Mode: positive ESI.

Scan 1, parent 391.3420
- vs [above 50% of base peak]: 89.0599 149.0235
- s [15-50%]: 133.0860 195.1227 [C8H19O5+]
- m [4-15%]: 57.0704 [C4H9+] 71.0859 [C5H11+] 150.0267 151.0968 [C6H15O4+] 167.0339
- w [below 4%]: 90.0632 91.8937 107.0706
Interpretation: Ion formula C22H47O5+; adduct and structure open. Class: Organooxygen compounds. (p = 0.98). RT = 6.4 min

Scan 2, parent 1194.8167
- vs [above 50% of base peak]: 219.1745 [C15H23O+ (*Cc1cc(C(C)(C)C)c(O)c(C(C)(C)C)c1)]
- s [15-50%]: 107.0492 [C7H7O+ hydroxybenzyl] 163.1118 [C11H15O+] 259.1692 [C17H23O2+]
- m [4-15%]: 83.0493 [C5H7O+] 100.0837 106.0846 115.9557 149.0599 [C9H9O2+] 199.1337 [C11H19O3+] 205.1223 [C13H17O2+] 218.8433 220.1784 260.1728 307.1649 351.8364 634.4950 708.9888 723.2737 764.7449 872.1043 1001.5588
- w [below 4%]: 59.0549 75.9215
Interpretation: [M+NH4]+ of C73H108O12, probably Antioxidant 1010, CC(C)(C)c1cc(CCC(=O)OCC(COC(=O)CCc2cc(C(C)(C)C)c(O)c(C(C)(C)C)c2)(COC(=O)CCc2cc(C(C)(C)C)c(O)c(C(C)(C)C)c2)COC(=O)CCc2cc(C(C)(C)C)c(O)c(C(C)(C)C)c2)cc(C(C)(C)C)c1O. (p = 0.70). RT = 6.4 min.
Chance of each structure for C73H108O12 [M+NH4]+: Antioxidant 1010, CC(C)(C)c1cc(CCC(=O)OCC(COC(=O)CCc2cc(C(C)(C)C)c(O)c(C(C)(C)C)c2)(COC(=O)CCc2cc(C(C)(C)C)c(O)c(C(C)(C)C)c2)COC(=O)CCc2cc(C(C)(C)C)c(O)c(C(C)(C)C)c2)cc(C(C)(C)C)c1O: 70% | other: 30%

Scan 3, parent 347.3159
- vs [above 50% of base peak]: 89.0598 313.2741 [C19H37O3+ loss of CH6O]
- s [15-50%]: 57.0704 [C4H9+] 71.0859 [C5H11+] 83.0858 [C6H11+] 95.0856 [C7H11+] 109.1013 [C8H13+] 151.0966 [C6H15O4+] 239.2373
- m [4-15%]: 57.0340 [C3H5O+] 58.0656 67.0546 [C5H7+] 69.0703 [C5H9+] 81.0701 [C6H9+] 85.1013 [C6H13+] 97.1012 [C7H13+] 123.1170 [C9H15+] 133.0860 137.1325 [C10H17+] 169.0865 257.2484 [C16H33O2+ loss of C4H10O2] 314.2772
- w [below 4%]: 55.0547 63.0443 94.1274 113.9185 152.1003 194.1996
Interpretation: Tentatively 2-[2-(2-tetradecoxyethoxy)ethoxy]ethanol, CCCCCCCCCCCCCCOCCOCCOCCO or a related isomer (C20H42O4, [M+H]+). Class: Organooxygen compounds. (p = 0.64). RT = 6.4 min.
Chance of each structure for C20H42O4 [M+H]+: 2-[2-(2-tetradecoxyethoxy)ethoxy]ethanol, CCCCCCCCCCCCCCOCCOCCOCCO: 64% | other: 36%

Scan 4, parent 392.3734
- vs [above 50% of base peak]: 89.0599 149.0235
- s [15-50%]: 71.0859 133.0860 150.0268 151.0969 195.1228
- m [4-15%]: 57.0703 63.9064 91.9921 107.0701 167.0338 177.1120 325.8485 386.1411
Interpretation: Ion formula C22H50NO4+; adduct and structure open. RT = 6.5 min

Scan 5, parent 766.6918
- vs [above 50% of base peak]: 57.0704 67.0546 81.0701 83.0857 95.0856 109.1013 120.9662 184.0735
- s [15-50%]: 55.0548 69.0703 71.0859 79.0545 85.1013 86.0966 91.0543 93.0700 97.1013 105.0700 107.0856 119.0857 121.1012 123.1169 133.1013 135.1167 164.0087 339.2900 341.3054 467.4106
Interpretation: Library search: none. No formula scored well. Fragments with one fitting formula: 135.1167 C10H15+, 133.1013 C10H13+, 123.1169 C9H15+, 121.1012 C9H13+, 119.0857 C9H11+, 109.1013 C8H13+, 107.0856 C8H11+, 105.0700 C8H9+, 97.1013 C7H13+, 95.0856 C7H11+, 93.0700 C7H9+, 91.0543 C7H7+, 86.0966 C5H12N+, 85.1013 C6H13+, 83.0857 C6H11+, 81.0701 C6H9+, 79.0545 C6H7+, 71.0859 C5H11+, 69.0703 C5H9+, 67.0546 C5H7+, 57.0704 C4H9+, 55.0548 C4H7+. Possible markers: 91.0543 (benzyl or tropylium). RT = 6.5 min

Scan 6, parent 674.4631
- vs [above 50% of base peak]: 267.1229 [C14H19O5+] 323.1855 [C18H27O5+]
- s [15-50%]: 83.0493 [C5H7O+] 149.0599 [C9H9O2+] 163.1118 [C11H15O+] 219.1746 [C15H23O+ (*Cc1cc(C(C)(C)C)c(O)c(C(C)(C)C)c1)] 324.1889 415.1754
- m [4-15%]: 101.0599 [C5H9O2+] 107.0492 [C7H7O+ hydroxybenzyl] 161.0810 [C7H13O4+] 184.0734 268.1263 433.1860 [C23H29O8+] 471.2381 527.3005
- w [below 4%]: 71.0495 159.0807 164.1154 205.1224 220.1783 379.2479 416.1785 472.2407 489.2496 528.3031
Interpretation: [M+NH4]+ of C39H60O8, probably CC(C)(C)c1cc(CCC(=O)OCC(CO)(CO)COC(=O)CCc2cc(C(C)(C)C)c(O)c(C(C)(C)C)c2)cc(C(C)(C)C)c1O. Class: Benzene and substituted derivatives. (p = 0.75). RT = 6.5 min.
Chance of each structure for C39H60O8 [M+NH4]+: CC(C)(C)c1cc(CCC(=O)OCC(CO)(CO)COC(=O)CCc2cc(C(C)(C)C)c(O)c(C(C)(C)C)c2)cc(C(C)(C)C)c1O: 75% | other: 25%

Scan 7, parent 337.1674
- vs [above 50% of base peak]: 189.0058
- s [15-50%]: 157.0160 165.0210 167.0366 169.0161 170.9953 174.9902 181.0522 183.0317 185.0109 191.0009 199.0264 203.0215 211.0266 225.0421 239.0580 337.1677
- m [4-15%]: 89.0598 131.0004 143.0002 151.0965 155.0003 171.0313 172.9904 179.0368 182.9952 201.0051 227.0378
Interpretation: Reads as metal adduct ion. (p = 0.88). RT = 6.5 min

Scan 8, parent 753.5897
- vs [above 50% of base peak]: 86.0966 [C5H12N+] 146.9819 [C2H5NaO4P+]
- s [15-50%]: 67.0547 [C5H7+] 69.0703 [C5H9+] 95.0857 [C7H11+] 109.1014 [C8H13+] 184.0734 570.5209 [C36H69NNaO2+]
- m [4-15%]: 55.0548 [C4H7+] 57.0705 [C4H9+] 71.0732 71.0859 [C5H11+] 79.0545 [C6H7+] 81.0702 [C6H9+] 86.9385 91.0543 [C7H7+] 105.0117 107.0855 [C8H11+] 111.1168 [C8H15+] 133.1010 [C10H13+] 135.1165 [C10H15+] 143.0785 [C4H12N2NaO2+] 168.1315 176.1666 313.7563 389.3040 [C23H42NaO3+] 491.2385 610.1693
Interpretation: Tentatively the lipid SM 36:1;O2 (C41H83N2O6P, [M+Na]+). (p = 0.52). RT = 6.5 min

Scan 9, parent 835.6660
- vs [above 50% of base peak]: 86.0966 [C5H12N+] 146.9819 [C2H5NaO4P+] 184.0733
- m [4-15%]: 57.0704 [C4H9+] 67.0547 [C5H7+] 71.0733 71.0860 [C5H11+] 79.9734 81.0701 [C6H9+] 91.8903 95.0857 [C7H11+] 97.1012 [C7H13+] 101.9996 109.1015 [C8H13+] 123.1292 185.0768 213.7686 256.8866 357.8507 374.3292 652.7693 720.5294 [C40H76NNaO6P+] 729.9102 809.9406
- w [below 4%]: 75.9990 77.8766 99.9485 114.9769
Interpretation: Ion formula probably C47H93N2NaO6P+. (p = 0.65). RT = 6.5 min

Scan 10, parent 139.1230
- vs [above 50% of base peak]: 139.1230 [C8H15N2+ (precursor)]
- s [15-50%]: 74.0967 [C4H12N+ loss of C4H3N]
- m [4-15%]: 97.0761 [C5H9N2+ loss of C3H6] 98.0965 [C6H12N+ loss of C2H3N] 111.0917 [C6H11N2+ loss of C2H4] 116.9720
- w [below 4%]: 70.0655 [C4H8N+ loss of C4H7N] 72.9374 75.1000 81.0701 84.0809 94.0651 96.0808 97.0648 98.0602 98.0715 98.9613 111.9684 113.9639 114.0889 121.0398 121.0760 122.0601 122.0967
Interpretation: Ion formula probably C8H15N2+. (p = 0.88). RT = 6.6 min

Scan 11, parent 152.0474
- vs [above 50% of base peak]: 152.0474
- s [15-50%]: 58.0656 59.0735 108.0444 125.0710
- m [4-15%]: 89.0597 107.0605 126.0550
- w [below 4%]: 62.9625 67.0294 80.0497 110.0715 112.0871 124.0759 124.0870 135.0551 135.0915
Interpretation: Ion formula C6H11KNO+; adduct and structure open. This ion alone may not settle the call. RT = 6.6 min

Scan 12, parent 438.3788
- vs [above 50% of base peak]: 89.0598 133.0859 239.1490 [C10H23O6+]
- m [4-15%]: 57.0704 [C4H9+] 57.9334 89.0798 90.0632 95.0857 [C7H11+] 131.0558 142.9619 146.9298 151.0960 [C6H15O4+] 195.1233 [C8H19O5+] 215.2541 390.2681 404.4543 405.6852
Interpretation: C23H52NO6+; most likely C23H48O6 as [M+NH4]+. No structure assigned. Class: Organooxygen compounds. (p = 0.87). RT = 6.6 min.
Chance of each structure for C23H48O6 [M+NH4]+: 2-[2-[2-[2-(2-tridecoxyethoxy)ethoxy]ethoxy]ethoxy]ethanol, CCCCCCCCCCCCCOCCOCCOCCOCCOCCO: 13% | CCCCCCCCCCCC(C)OCCOCCOCCOCCOCCO (in silico): 8% | CCCCCCCC(CCCCC)OCCOCCOCCOCCOCCO: 3% | other: 76%

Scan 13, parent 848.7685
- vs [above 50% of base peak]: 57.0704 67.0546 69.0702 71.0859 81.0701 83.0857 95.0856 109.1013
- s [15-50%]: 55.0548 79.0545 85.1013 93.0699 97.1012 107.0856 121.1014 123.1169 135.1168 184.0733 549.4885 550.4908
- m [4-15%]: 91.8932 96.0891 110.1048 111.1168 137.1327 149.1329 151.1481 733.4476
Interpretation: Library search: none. No formula scored well. Fragments with one fitting formula: 151.1481 C11H19+, 149.1329 C11H17+, 137.1327 C10H17+, 135.1168 C10H15+, 123.1169 C9H15+, 121.1014 C9H13+, 111.1168 C8H15+, 109.1013 C8H13+, 107.0856 C8H11+, 97.1012 C7H13+, 95.0856 C7H11+, 93.0699 C7H9+, 85.1013 C6H13+, 83.0857 C6H11+, 81.0701 C6H9+, 79.0545 C6H7+, 71.0859 C5H11+, 69.0702 C5H9+, 67.0546 C5H7+, 57.0704 C4H9+. RT = 6.7 min

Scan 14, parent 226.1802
- vs [above 50% of base peak]: 90.9767 95.0856 [C7H11+]
- s [15-50%]: 67.0546 [C5H7+] 81.0701 [C6H9+] 83.0857 [C6H11+] 93.0700 [C7H9+] 100.1121 [C6H14N+] 107.0855 [C8H11+] 109.1013 [C8H13+] 121.1013 [C9H13+] 131.0854 [C10H11+ loss of C3H13NO2] 149.1328 [C11H17+ loss of C2H7NO2] 163.1481 [C12H19+ loss of CH5NO2] 173.1326 [C13H17+ loss of 2 H2O + NH3] 226.1803 [C13H24NO2+ (precursor)]
- m [4-15%]: 69.0702 [C5H9+] 79.0545 [C6H7+] 91.0543 [C7H7+] 97.0648 [C6H9O+] 97.1012 [C7H13+] 111.0805 [C7H11O+] 133.1013 [C10H13+ loss of C3H11NO2] 147.1170 [C11H15+ loss of C2H9NO2] 174.1362 175.1482 191.1430 [C13H19O+ loss of H2O + NH3] 209.1535 [C13H21O2+ loss of NH3] 209.1649
Interpretation: Ion formula probably C13H24NO2+. (p = 0.56). RT = 6.7 min

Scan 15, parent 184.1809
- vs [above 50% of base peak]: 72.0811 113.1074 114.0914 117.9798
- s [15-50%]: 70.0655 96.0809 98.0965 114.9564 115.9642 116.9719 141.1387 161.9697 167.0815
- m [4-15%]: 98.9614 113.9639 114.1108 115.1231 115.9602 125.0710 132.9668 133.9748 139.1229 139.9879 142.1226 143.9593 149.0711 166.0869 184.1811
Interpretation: Ion formula C10H22N3+; adduct and structure open. RT = 6.7 min

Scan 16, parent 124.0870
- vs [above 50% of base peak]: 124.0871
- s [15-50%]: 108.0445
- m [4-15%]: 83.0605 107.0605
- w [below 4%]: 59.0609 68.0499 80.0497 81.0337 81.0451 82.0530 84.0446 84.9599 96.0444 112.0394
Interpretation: C6H10N3+; most likely C6H9N3 as [M+H]+. No structure assigned. RT = 6.8 min

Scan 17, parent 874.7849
- vs [above 50% of base peak]: 57.0704 [C4H9+] 67.0547 [C5H7+] 69.0703 [C5H9+] 81.0701 [C6H9+] 83.0857 [C6H11+] 95.0856 [C7H11+] 109.1013 [C8H13+]
- s [15-50%]: 55.0548 [C4H7+] 71.0859 [C5H11+] 79.0545 [C6H7+] 85.1013 [C6H13+] 93.0700 [C7H9+] 97.1013 [C7H13+] 107.0856 [C8H11+] 121.1012 [C9H13+] 123.1169 [C9H15+] 135.1169 [C10H15+] 577.5190 [C37H69O4+]
- m [4-15%]: 96.0889 111.0805 [C7H11O+] 111.1171 [C8H15+] 137.1326 [C10H17+] 149.1327 [C11H17+] 163.1482 [C12H19+] 175.1482 [C13H19+] 265.2530 [C18H33O+] 313.2739 [C19H37O3+] 575.5044 [C37H67O4+]
Interpretation: Ion formula probably C55H104NO6+. RT = 6.8 min

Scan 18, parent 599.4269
- vs [above 50% of base peak]: 230.1177 [C14H16NO2+] 232.1334 [C14H18NO2+] 276.1234 [C15H18NO4+] 322.1287 [C16H20NO6+]
- s [15-50%]: 169.0496 [C8H9O4+] 204.1383 [C13H18NO+] 248.1285 [C14H18NO3+] 294.1338 [C15H20NO5+] 304.1189 [C16H18NO5+] 323.1325 378.1908
- m [4-15%]: 68.0976 141.0546 [C7H9O3+] 179.0345 [C9H7O4+] 202.1230 [C13H16NO+] 203.1063 [C13H15O2+] 231.1213 233.1368 258.1129 [C15H16NO3+] 260.1280 [C15H18NO3+] 277.1260 278.1391 [C15H20NO4+] 303.1057 305.1219 332.1862 340.1383 379.1948 508.3277
Interpretation: Ion formula probably C32H59N2O8+. This ion alone may not settle the call. (p = 0.65). RT = 6.8 min

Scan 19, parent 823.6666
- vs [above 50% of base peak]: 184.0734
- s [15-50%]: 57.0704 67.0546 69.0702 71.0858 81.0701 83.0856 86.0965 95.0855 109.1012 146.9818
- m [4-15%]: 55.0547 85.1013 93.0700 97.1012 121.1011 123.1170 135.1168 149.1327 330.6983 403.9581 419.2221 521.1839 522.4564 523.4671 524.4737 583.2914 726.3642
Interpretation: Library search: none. No formula scored well. Fragments with one fitting formula: 149.1327 C11H17+, 135.1168 C10H15+, 123.1170 C9H15+, 121.1011 C9H13+, 109.1012 C8H13+, 97.1012 C7H13+, 95.0855 C7H11+, 93.0700 C7H9+, 86.0965 C5H12N+, 85.1013 C6H13+, 83.0856 C6H11+, 81.0701 C6H9+, 71.0858 C5H11+, 69.0702 C5H9+, 67.0546 C5H7+, 57.0704 C4H9+, 55.0547 C4H7+. RT = 6.9 min

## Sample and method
Species: Homo sapiens
MS platform: Q Exactive
Material: human milk
MassIVE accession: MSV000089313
